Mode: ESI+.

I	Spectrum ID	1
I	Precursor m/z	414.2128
* [273.112,0.571]
* [301.107,0.527] "C17H17O5+"
* [301.143,0.566] "C18H21O4+"
* [319.118,0.726] "C17H19O6+ (loss of C3H13NO2)"
* [319.154,0.510] "C18H23O5+ (loss of C2H9NO3)"
* [333.133,0.579] "C18H21O6+ (loss of C2H11NO2)"
* [337.128,0.554] "C17H21O7+ (loss of C3H11NO)"
* [347.113,0.530]
* [351.144,0.679] "C18H23O7+ (loss of C2H9NO)"
* [361.166,0.731] "C20H25O6+ (loss of 2 H2O + NH3)"
* [365.123,0.538]
* [379.138,1.000]
* [379.177,0.902] "C20H27O7+ (loss of H2O + NH3)"
* [397.144,0.566]
Likely formula C20H28O8 ([M+NH4]+, ion C20H32NO8+). Confidence 0.99. Observed at 351 s.

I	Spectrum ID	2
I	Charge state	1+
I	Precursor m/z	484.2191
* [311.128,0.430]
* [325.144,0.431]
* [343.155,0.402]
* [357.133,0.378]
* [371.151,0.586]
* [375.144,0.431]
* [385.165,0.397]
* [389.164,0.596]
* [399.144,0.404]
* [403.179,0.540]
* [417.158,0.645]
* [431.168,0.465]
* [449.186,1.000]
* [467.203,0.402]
Likely formula C23H30O10 ([M+NH4]+, ion C23H34NO10+). Observed at 353 s.

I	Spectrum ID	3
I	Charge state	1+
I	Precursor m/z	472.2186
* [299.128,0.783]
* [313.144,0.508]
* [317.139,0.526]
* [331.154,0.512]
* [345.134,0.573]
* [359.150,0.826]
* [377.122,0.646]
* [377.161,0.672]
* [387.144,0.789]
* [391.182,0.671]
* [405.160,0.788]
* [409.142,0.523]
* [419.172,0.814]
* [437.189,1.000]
Likely formula C22H30O10 ([M+NH4]+, ion C22H34NO10+). Observed at 354 s.

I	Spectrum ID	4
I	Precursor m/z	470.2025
* [269.117,0.495]
* [283.133,0.485]
* [297.112,0.488]
* [311.127,0.590] "C19H19O4+"
* [329.139,0.649] "C19H21O5+"
* [357.134,0.762] "C20H21O6+"
* [375.144,0.738] "C20H23O7+ (loss of C2H9NO3)"
* [389.158,0.637] "C21H25O7+ (loss of CH7NO3)"
* [403.136,0.705]
* [407.173,0.500]
* [417.148,0.629]
* [421.150,0.607] "C21H25O9+ (loss of CH7NO)"
* [435.163,1.000]
* [453.176,0.616] "C22H29O10+ (loss of NH3)"
Likely formula C22H28O10 ([M+NH4]+, ion C22H32NO10+). Confidence 0.96. Observed at 354 s.

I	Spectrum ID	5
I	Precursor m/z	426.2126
* [313.107,0.367] "C18H17O5+"
* [313.144,0.489] "C19H21O4+"
* [331.118,0.506] "C18H19O6+ (loss of C3H13NO2)"
* [331.155,0.370] "C19H23O5+ (loss of C2H9NO3)"
* [345.134,0.343] "C19H21O6+ (loss of C2H11NO2)"
* [345.171,0.564] "C20H25O5+ (loss of CH7NO3)"
* [359.150,0.399] "C20H23O6+ (loss of CH9NO2)"
* [363.144,0.468] "C19H23O7+ (loss of C2H9NO)"
* [373.166,0.629] "C21H25O6+ (loss of 2 H2O + NH3)"
* [377.119,0.382]
* [391.138,0.686]
* [391.177,1.000]
* [409.140,0.528]
* [409.197,0.505]
Ion formula C21H32NO8+; adduct and structure open. Confidence 1.00. Observed at 355 s.

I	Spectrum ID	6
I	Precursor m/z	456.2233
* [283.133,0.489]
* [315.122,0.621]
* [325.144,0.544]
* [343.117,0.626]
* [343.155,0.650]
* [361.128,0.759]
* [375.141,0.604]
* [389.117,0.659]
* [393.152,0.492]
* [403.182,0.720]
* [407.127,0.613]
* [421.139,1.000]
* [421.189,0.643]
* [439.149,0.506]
Tentative composition C22H34NO9+. This scan alone may not settle the call. Observed at 356 s.

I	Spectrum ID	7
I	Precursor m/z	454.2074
* [253.123,0.319]
* [295.133,0.307] "C19H19O3+"
* [299.128,0.368]
* [313.144,0.487] "C19H21O4+"
* [341.139,0.410] "C20H21O5+"
* [355.155,0.336] "C21H23O5+ (loss of CH9NO4)"
* [359.150,0.529] "C20H23O6+ (loss of C2H9NO3)"
* [373.165,0.572] "C21H25O6+ (loss of CH7NO3)"
* [387.145,0.424] "C21H23O7+ (loss of CH9NO2)"
* [391.180,0.324]
* [401.158,0.649] "C22H25O7+ (loss of 2 H2O + NH3)"
* [405.161,0.352]
* [419.173,1.000]
* [437.188,0.499]
Likely formula C22H28O9 ([M+NH4]+, ion C22H32NO9+). Confidence 0.98. Observed at 356 s.

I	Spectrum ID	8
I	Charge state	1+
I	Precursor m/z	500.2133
* [299.128,0.504]
* [327.123,0.562]
* [341.138,0.483] "C20H21O5+"
* [345.134,0.468]
* [355.117,0.525] "C20H19O6+"
* [387.143,0.760] "C21H23O7+"
* [405.156,0.709] "C21H25O8+ (loss of C2H9NO3)"
* [415.133,0.655]
* [419.174,0.570]
* [433.148,0.749] "C22H25O9+ (loss of CH9NO2)"
* [447.157,0.703]
* [451.165,0.445]
* [465.171,1.000]
* [483.188,0.479] "C23H31O11+ (loss of NH3)"
Likely formula C23H30O11 ([M+NH4]+, ion C23H34NO11+). Confidence 0.95. Observed at 356 s.

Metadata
Source given for the study: environmental samples
Mass spectrometer: Q Exactive
Preparation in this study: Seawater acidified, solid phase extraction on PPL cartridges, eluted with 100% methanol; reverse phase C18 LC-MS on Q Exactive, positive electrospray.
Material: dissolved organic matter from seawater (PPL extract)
Extract: solid phase extraction (PPL), methanol
Method: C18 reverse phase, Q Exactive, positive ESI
Title: Lab ETNP 2017 and 2018
MassIVE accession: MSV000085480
